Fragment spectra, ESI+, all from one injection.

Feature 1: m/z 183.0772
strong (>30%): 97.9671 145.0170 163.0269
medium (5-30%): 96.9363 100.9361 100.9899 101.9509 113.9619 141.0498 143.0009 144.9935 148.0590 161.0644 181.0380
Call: Tentative composition C6H16O4P+. The call may need more than this one scan. Some main peaks are unassigned, so the spectrum may be mixed. Retention time: 159 s.

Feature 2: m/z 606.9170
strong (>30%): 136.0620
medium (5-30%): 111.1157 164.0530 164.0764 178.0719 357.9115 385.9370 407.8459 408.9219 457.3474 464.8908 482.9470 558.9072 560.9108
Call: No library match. No formula scored well. Losses from the precursor: CH2O2 to 560.9108. Fragments with one fitting formula: 111.1157 C8H15+. Retention time: 49 s.

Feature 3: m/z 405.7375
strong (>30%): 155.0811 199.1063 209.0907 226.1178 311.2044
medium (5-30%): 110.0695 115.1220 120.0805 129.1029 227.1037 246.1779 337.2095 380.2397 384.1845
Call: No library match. No formula scored well. Fragments with one fitting formula: 129.1029 C6H13N2O+, 120.0805 C8H10N+, 115.1220 C6H15N2+. Retention time: 198 s.

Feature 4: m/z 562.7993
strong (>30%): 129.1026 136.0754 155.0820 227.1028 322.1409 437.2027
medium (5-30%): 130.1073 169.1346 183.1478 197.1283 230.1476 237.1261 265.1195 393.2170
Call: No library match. No formula scored well. Fragments with one fitting formula: 129.1026 C6H13N2O+. Retention time: 219 s.

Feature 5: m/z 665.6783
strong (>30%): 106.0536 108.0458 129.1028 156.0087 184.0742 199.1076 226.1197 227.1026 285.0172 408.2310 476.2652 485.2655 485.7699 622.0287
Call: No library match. No formula scored well. Fragments with one fitting formula: 129.1028 C6H13N2O+. Retention time: 213 s.

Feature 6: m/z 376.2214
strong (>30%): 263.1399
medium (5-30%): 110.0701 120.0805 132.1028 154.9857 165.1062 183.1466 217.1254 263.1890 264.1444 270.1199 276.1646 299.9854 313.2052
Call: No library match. No formula scored well. Fragments with one fitting formula: 132.1028 C6H14NO2+, 120.0805 C8H10N+. Retention time: 247 s.

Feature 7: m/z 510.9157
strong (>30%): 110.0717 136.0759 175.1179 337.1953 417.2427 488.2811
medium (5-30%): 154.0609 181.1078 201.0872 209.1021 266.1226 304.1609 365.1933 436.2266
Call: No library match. No formula scored well. Retention time: 191 s.

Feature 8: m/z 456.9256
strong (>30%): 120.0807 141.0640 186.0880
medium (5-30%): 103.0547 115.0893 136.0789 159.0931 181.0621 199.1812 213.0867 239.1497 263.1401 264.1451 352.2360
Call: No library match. No formula scored well. Fragments with one fitting formula: 120.0807 C8H10N+, 103.0547 C8H7+. Retention time: 255 s.

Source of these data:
Sample origin: Homo sapiens
MS platform: maXis
Material: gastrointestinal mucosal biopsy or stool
Method: aqueous extract, maXis
Study: Human dataset
